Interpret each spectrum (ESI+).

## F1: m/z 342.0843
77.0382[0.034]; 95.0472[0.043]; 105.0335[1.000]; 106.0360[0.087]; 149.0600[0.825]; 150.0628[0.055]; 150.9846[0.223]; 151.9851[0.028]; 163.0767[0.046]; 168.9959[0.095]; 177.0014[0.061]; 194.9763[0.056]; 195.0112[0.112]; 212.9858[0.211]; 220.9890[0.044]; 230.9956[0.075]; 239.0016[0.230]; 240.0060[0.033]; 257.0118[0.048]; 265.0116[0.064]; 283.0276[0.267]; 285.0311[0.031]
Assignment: Ranked ion formulas (unconfirmed): C13H17N3O6P+ 0.20. RT = 6.0 min

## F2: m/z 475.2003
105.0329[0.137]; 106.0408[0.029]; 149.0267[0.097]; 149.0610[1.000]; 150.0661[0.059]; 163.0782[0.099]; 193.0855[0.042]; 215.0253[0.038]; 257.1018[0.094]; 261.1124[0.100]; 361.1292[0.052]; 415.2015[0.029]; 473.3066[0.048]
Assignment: C25H31O9+; most likely C25H30O9 as [M+H]+. No structure assigned. This ion alone may not settle the call. RT = 5.7 min

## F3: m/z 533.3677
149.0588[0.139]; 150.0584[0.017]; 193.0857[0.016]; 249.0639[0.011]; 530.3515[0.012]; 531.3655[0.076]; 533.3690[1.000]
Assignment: [M+Na]+ of C26H54O9; a weak lead is CCCCCCCCCCOCCOCCOCCOCCOCCOCCOCCOCCO or something close to it. This ion alone may not settle the call. RT = 6.4 min

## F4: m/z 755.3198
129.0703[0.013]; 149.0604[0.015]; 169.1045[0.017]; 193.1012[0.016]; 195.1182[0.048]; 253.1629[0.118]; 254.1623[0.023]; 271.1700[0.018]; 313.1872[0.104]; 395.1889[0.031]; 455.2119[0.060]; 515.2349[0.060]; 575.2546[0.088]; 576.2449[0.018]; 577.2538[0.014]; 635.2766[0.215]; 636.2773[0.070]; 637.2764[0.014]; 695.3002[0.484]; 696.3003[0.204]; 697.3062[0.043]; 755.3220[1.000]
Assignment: Neutral losses: C2H4O2 to 695.3002, C6H12O6 to 575.2546. RT = 5.5 min

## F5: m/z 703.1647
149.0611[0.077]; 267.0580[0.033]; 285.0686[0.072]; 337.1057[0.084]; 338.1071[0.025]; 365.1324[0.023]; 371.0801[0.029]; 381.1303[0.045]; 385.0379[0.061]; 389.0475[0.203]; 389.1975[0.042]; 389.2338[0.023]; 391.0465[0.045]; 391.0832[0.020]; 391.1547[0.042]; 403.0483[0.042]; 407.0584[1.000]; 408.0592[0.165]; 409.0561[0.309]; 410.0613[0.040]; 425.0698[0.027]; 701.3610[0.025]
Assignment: Ranked ion formulas (unconfirmed): C29H36O18P+ 0.14. RT = 6.2 min

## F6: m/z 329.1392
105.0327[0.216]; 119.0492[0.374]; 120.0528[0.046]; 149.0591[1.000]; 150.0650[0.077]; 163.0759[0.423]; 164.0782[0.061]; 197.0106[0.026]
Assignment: [M+H]+ of C19H20O5; best candidate, uncertain: 2-(2-benzoyloxyethoxy)ethyl 4-methylbenzoate, Cc1ccc(C(=O)OCCOCCOC(=O)c2ccccc2)cc1. Likely class: Benzene and substituted derivatives. RT = 6.4 min.
Ranked candidates for C19H20O5 [M+H]+: 62% 2-(2-benzoyloxyethoxy)ethyl 4-methylbenzoate, Cc1ccc(C(=O)OCCOCCOC(=O)c2ccccc2)cc1; 38% something else

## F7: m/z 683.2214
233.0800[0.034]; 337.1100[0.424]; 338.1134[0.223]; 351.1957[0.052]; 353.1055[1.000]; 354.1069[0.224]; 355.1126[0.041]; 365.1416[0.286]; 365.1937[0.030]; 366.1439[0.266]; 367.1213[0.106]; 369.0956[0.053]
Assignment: Ranked ion formulas (unconfirmed): C31H39O17+ 0.34. RT = 5.3 min

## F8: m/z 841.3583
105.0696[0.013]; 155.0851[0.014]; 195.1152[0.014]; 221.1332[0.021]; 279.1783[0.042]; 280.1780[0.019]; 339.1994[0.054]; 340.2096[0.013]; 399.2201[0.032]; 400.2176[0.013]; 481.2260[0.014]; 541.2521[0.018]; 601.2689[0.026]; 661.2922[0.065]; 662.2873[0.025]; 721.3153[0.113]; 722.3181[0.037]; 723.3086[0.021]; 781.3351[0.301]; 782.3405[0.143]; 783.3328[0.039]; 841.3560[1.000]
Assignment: Neutral losses: C2H4O2 to 781.3351, C6H12O6 to 661.2922. RT = 5.7 min

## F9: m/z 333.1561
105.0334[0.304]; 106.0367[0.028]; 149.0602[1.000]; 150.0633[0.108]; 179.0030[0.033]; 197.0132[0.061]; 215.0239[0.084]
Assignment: [M+NH4]+ of C18H18O5; best candidate, uncertain: Diethylene glycol dibenzoate, O=C(OCCOCCOC(=O)c1ccccc1)c1ccccc1. The selected precursor is its M+1 isotope peak. RT = 6.0 min

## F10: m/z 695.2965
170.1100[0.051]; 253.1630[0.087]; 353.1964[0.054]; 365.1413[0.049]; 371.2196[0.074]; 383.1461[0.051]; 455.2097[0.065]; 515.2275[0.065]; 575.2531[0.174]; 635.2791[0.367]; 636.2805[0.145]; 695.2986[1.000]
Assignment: Neutral losses: C2H4O2 to 635.2791, C6H12O6 to 515.2275. Tentative composition C32H48NaO15+. This scan alone may not settle the call. RT = 5.5 min

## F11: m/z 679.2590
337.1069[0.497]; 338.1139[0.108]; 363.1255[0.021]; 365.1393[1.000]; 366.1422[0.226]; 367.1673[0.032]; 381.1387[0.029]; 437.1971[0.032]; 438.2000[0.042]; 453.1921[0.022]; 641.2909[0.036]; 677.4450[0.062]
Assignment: Ranked ion formulas (unconfirmed): C33H43O15+ 0.40; C31H44NaO15+ 0.08. RT = 5.8 min

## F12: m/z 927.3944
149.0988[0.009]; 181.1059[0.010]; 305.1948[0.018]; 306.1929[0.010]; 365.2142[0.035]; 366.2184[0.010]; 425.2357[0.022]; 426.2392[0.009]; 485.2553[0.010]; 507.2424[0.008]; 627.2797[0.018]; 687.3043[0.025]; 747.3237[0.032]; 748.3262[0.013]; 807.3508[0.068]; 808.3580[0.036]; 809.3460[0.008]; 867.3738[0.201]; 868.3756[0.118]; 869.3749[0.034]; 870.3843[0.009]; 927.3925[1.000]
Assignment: Neutral losses: C2H4O2 to 867.3738, C6H12O6 to 747.3237. RT = 5.9 min

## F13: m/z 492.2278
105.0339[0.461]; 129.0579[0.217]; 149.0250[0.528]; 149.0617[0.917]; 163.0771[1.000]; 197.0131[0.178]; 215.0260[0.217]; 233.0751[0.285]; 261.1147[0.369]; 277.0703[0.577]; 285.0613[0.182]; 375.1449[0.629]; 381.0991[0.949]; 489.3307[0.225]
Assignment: Tentative composition C25H34NO9+. This ion alone may not settle the call. RT = 5.7 min

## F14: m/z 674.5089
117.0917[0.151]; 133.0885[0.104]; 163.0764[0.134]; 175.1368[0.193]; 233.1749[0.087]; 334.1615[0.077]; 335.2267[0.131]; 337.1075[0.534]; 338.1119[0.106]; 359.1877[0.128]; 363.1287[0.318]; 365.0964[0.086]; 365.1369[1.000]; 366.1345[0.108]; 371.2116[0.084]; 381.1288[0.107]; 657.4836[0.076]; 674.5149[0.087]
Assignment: Ranked ion formulas (unconfirmed): C37H73NO7P+ 0.29. RT = 5.9 min

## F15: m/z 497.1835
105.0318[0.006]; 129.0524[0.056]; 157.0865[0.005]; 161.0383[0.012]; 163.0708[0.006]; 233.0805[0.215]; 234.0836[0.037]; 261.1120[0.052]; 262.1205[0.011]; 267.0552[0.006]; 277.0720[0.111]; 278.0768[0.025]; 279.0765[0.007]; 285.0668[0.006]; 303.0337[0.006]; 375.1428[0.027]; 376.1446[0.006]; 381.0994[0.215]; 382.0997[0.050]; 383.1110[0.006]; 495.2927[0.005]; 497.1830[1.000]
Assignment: C25H30NaO9+; most likely C25H30O9 as [M+Na]+. No structure assigned. Likely class: Benzene and substituted derivatives. This scan alone may not settle the call. RT = 5.7 min

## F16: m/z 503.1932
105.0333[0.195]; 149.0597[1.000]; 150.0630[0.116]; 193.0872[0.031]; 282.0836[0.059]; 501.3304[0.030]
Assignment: C26H31O10+; most likely C26H30O10 as [M+H]+. No structure assigned. This scan alone may not settle the call. RT = 6.2 min.
Ranked candidates for C26H30O10 [M+H]+: 20% O=C(CCC(=O)OCCOCCOC(=O)c1ccccc1)OCCOCCOC(=O)c1ccccc1 (in silico); 80% something else

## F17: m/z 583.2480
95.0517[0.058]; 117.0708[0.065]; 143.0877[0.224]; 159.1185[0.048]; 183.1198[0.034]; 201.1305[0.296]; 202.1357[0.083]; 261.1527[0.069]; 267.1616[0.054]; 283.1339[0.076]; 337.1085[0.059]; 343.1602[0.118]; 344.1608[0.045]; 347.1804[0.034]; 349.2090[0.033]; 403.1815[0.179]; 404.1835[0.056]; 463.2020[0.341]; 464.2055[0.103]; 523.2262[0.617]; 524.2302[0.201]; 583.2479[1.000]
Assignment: Neutral losses: C2H4O2 to 523.2262, C6H12O6 to 403.1815. RT = 5.1 min

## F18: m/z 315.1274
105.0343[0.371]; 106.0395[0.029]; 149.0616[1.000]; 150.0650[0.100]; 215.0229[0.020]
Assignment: [M+H]+ of C18H18O5; probably Diethylene glycol dibenzoate, O=C(OCCOCCOC(=O)c1ccccc1)c1ccccc1 or a near isomer. RT = 5.4 min.
Ranked candidates for C18H18O5 [M+H]+: 48% Diethylene glycol dibenzoate, O=C(OCCOCCOC(=O)c1ccccc1)c1ccccc1; 52% something else

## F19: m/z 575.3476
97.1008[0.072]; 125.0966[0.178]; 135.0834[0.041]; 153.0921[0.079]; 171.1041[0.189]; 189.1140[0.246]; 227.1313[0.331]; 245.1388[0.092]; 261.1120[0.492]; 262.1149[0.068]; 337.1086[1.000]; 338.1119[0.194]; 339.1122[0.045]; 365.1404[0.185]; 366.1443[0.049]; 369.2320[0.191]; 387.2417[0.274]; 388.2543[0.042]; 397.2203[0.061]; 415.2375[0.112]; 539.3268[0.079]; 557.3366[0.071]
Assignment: Tentative composition C29H51O11+. This scan alone may not settle the call. Some main peaks are unassigned, so the spectrum may be mixed. RT = 5.7 min

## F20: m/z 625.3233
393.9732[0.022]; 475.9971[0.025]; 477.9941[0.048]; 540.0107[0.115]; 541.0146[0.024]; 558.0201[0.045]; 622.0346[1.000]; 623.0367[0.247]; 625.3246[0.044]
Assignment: Tentative composition C30H50NaO12+. This scan alone may not settle the call. Some main peaks are unassigned, so the spectrum may be mixed. RT = 5.8 min

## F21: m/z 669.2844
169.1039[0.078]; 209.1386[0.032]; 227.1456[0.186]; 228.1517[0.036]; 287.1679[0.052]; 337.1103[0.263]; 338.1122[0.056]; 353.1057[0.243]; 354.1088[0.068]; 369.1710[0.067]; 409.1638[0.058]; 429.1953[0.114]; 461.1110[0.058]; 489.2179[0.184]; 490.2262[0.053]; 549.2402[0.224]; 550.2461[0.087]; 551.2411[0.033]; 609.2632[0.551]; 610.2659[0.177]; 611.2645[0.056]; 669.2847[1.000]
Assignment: Neutral losses: C2H4O2 to 609.2632, C6H12O6 to 489.2179. RT = 5.3 min

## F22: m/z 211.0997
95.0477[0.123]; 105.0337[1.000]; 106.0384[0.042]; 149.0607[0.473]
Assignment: [M+H]+ of C11H14O4; a weak lead is 2-(2-Hydroxyethoxy)ethyl benzoate, O=C(OCCOCCO)c1ccccc1 or something close to it. RT = 5.5 min.
Ranked candidates for C11H14O4 [M+H]+: 41% 2-(2-Hydroxyethoxy)ethyl benzoate, O=C(OCCOCCO)c1ccccc1; 59% something else

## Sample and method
Sample origin: Homo sapiens
Mass spectrometer: maXis
Preparation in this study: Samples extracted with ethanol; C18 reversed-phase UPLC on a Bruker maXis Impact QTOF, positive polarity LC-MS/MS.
Clinical group: healthy late preterm infant
Method: C18 RP-UPLC maXis Impact positive mode
Material: skin swab
Accession: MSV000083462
